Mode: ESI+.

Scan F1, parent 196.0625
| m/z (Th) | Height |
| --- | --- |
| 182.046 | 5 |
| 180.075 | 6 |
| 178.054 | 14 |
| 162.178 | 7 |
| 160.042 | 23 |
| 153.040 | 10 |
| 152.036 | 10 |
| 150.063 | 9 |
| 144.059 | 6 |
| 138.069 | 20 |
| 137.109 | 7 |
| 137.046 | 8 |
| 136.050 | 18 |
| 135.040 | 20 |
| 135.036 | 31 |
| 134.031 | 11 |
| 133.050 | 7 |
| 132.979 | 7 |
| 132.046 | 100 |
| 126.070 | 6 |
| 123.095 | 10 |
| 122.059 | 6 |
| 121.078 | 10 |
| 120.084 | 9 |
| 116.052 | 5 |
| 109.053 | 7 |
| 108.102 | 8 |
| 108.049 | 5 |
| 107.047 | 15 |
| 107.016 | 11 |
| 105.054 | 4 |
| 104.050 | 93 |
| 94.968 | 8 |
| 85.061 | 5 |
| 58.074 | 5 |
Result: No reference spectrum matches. Formula: undetermined. Losses from the precursor: 2 H2O to 160.042, CH2O2 + H2O to 132.046. By mass alone: 104.050 C7H6N+. RT = 755 s

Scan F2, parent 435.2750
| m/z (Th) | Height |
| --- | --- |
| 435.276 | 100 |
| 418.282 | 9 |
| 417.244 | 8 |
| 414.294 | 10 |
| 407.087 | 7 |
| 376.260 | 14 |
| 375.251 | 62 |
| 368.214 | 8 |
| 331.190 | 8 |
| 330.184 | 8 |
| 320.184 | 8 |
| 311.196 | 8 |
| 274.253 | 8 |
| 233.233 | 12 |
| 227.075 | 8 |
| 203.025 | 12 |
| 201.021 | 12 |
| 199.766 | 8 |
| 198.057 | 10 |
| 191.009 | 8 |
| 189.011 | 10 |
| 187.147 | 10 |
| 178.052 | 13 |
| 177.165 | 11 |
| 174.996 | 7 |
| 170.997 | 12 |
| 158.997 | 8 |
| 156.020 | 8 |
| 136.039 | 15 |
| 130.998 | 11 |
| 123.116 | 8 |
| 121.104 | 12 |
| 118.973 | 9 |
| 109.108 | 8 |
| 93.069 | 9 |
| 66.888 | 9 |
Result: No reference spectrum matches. Formula: undetermined. By mass alone: 123.116 C9H15+, 93.069 C7H9+. RT = 743 s

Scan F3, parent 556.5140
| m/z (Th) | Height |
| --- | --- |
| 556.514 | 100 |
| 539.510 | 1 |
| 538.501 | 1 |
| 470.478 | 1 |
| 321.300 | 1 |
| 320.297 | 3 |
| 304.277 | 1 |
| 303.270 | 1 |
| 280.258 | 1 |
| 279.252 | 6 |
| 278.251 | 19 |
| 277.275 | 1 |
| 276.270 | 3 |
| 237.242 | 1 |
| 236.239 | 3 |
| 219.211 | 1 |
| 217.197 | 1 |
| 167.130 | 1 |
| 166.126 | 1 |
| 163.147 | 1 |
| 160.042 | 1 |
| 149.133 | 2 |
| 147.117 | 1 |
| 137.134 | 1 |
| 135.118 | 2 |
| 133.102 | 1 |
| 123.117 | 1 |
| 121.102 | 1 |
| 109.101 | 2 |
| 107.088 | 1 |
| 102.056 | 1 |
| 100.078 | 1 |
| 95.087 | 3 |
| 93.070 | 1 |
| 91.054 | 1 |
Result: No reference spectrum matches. Formula: undetermined. By mass alone: 163.147 C12H19+, 109.101 C8H13+. RT = 759 s

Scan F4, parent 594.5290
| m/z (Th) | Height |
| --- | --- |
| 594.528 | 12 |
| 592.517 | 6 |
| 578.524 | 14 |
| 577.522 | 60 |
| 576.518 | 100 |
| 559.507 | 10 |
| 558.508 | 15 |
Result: Reads as inorganic or metal-containing ion. Estimated probability 0.80. RT = 759 s

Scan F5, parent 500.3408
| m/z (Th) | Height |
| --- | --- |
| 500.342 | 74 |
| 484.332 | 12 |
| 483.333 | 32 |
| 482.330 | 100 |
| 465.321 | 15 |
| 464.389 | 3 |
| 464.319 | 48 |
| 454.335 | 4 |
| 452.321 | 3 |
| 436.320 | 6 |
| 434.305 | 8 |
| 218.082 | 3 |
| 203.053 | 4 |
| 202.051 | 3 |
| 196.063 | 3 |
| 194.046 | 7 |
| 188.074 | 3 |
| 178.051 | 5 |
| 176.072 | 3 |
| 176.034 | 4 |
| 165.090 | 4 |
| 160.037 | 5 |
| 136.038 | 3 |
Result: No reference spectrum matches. Formula: undetermined. Losses from the precursor: H2O to 482.330, 2 H2O to 464.319. RT = 748 s

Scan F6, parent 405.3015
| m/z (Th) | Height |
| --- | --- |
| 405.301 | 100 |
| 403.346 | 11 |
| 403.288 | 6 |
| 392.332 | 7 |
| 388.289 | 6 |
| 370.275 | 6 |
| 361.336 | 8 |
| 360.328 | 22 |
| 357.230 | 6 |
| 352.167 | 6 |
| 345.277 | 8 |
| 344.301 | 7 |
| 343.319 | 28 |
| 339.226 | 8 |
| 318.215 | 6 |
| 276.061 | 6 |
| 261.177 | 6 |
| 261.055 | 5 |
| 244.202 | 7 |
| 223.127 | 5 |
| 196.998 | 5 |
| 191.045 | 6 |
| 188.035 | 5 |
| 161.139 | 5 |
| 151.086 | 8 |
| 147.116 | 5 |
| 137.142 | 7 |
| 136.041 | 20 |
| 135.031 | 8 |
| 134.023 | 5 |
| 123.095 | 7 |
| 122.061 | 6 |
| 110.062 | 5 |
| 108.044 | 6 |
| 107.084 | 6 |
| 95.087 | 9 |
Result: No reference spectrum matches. Formula: undetermined. By mass alone: 161.139 C6H17N4O+, 147.116 C11H15+. RT = 752 s

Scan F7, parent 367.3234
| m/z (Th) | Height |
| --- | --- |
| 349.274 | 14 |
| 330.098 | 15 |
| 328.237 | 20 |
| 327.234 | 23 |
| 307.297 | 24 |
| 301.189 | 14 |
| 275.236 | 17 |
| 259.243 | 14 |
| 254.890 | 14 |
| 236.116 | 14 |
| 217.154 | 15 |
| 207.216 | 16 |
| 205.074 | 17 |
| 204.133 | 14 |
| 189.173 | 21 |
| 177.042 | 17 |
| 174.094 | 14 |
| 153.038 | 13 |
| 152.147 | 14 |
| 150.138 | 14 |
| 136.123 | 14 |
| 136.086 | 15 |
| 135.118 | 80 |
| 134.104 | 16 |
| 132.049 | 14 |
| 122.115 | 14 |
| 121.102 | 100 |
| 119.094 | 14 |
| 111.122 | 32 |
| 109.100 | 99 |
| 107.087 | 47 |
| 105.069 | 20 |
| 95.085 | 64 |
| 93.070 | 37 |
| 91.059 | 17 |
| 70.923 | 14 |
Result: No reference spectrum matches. Formula: undetermined. By mass alone: 109.100 C8H13+, 105.069 C8H9+, 95.085 C7H11+, 93.070 C7H9+. RT = 744 s

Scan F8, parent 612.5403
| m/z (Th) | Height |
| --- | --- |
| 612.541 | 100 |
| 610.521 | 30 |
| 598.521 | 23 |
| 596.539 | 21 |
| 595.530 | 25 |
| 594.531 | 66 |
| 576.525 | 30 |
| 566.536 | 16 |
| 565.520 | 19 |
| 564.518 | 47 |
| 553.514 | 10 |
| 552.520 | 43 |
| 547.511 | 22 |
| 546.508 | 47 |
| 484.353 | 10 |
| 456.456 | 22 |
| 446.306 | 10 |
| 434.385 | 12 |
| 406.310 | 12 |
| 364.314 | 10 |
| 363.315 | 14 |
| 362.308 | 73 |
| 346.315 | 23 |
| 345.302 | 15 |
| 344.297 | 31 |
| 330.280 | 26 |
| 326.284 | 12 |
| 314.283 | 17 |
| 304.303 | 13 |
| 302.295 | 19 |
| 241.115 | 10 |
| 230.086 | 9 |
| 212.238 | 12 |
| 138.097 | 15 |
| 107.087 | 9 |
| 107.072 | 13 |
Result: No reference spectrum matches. Formula: undetermined. Losses from the precursor: H2O to 594.531, CH2O2 to 566.536, C2H4O2 to 552.520. RT = 760 s

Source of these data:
The study covers: Homo sapiens, Rattus norvegicus
Mass spectrometer: maXis
Preparation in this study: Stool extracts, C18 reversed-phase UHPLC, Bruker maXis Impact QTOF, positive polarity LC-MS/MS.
Material: stool
Method: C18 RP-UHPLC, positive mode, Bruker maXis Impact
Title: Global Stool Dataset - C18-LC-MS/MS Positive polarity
Keywords: Stool
